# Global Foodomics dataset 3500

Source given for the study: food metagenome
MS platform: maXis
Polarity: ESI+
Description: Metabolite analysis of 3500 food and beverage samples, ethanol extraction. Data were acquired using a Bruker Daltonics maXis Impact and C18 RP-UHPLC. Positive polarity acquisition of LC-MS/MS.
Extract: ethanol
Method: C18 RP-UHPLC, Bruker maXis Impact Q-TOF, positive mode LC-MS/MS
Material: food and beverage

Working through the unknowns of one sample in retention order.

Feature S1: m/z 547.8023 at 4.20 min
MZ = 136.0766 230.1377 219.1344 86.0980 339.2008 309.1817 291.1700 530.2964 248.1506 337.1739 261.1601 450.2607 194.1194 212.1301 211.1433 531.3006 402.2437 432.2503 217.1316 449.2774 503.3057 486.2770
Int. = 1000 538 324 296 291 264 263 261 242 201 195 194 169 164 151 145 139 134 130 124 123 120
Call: By mass alone: 136.0766 C8H10NO+. Formula: undetermined. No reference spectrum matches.

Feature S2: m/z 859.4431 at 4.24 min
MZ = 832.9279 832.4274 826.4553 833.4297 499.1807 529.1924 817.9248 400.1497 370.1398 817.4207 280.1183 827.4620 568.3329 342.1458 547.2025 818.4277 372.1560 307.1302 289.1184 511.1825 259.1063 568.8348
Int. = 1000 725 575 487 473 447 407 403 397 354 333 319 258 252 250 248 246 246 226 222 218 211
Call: Formula: undetermined. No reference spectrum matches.

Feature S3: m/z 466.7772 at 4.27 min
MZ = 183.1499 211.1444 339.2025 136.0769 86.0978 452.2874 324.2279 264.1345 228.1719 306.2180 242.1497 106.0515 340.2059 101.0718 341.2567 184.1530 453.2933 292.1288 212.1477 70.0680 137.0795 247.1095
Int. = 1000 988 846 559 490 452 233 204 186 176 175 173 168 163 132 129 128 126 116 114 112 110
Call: By mass alone: 101.0718 C4H9N2O+. Formula: undetermined. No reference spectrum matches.

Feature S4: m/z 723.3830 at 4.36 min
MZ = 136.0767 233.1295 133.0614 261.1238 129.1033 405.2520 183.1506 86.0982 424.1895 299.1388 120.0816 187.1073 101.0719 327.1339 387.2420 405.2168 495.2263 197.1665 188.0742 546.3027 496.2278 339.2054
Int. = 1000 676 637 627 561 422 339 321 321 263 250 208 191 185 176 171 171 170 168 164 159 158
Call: By mass alone: 120.0816 C8H10N+, 101.0719 C4H9N2O+. Formula: undetermined. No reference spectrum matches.

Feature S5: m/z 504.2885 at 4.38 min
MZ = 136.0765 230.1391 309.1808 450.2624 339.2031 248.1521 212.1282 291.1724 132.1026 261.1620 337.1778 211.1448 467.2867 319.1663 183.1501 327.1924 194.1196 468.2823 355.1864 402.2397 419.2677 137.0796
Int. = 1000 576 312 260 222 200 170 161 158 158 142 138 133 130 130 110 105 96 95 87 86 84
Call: By mass alone: 136.0765 C8H10NO+, 132.1026 C6H14NO2+. Formula: undetermined. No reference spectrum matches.

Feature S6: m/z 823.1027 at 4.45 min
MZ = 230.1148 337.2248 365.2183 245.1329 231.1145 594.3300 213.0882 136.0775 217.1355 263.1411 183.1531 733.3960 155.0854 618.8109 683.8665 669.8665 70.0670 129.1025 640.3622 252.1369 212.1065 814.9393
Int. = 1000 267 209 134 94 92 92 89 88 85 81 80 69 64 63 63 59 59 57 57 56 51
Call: By mass alone: 155.0854 C12H11+, 129.1025 C6H13N2O+. Formula: undetermined. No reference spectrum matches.

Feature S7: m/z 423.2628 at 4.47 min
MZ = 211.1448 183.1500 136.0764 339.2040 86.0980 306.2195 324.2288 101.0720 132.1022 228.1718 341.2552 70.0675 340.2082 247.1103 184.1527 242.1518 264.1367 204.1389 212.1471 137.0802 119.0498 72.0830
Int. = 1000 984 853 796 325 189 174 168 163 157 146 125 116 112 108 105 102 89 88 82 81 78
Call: By mass alone: 136.0764 C8H10NO+, 132.1022 C6H14NO2+. Formula: undetermined. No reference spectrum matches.

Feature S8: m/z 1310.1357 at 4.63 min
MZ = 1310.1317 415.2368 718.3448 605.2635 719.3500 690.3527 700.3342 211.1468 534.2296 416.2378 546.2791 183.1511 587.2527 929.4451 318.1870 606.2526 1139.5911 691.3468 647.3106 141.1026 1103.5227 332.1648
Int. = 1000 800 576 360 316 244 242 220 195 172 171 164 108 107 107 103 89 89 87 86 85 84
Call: By mass alone: 141.1026 C7H13N2O+. Formula: undetermined. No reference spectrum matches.

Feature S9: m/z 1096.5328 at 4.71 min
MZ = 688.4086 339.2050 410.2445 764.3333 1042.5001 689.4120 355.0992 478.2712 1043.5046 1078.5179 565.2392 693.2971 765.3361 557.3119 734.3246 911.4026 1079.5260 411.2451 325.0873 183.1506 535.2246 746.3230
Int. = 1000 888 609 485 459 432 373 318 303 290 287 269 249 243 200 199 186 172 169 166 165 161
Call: Losses from the precursor: H2O to 1078.5179, 3 H2O to 1042.5001. Formula: undetermined. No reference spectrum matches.

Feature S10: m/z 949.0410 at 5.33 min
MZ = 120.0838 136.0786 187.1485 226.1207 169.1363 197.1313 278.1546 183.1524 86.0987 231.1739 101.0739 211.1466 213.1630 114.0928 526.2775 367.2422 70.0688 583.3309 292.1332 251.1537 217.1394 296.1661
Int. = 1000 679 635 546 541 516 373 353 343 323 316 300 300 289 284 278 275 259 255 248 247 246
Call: Formula: undetermined. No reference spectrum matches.

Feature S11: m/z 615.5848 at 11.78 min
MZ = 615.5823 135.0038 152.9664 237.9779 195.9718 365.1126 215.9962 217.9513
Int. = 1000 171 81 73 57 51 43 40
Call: Reads as inorganic or metal-containing ion. A better scan would help confirm this. Confidence 0.77.
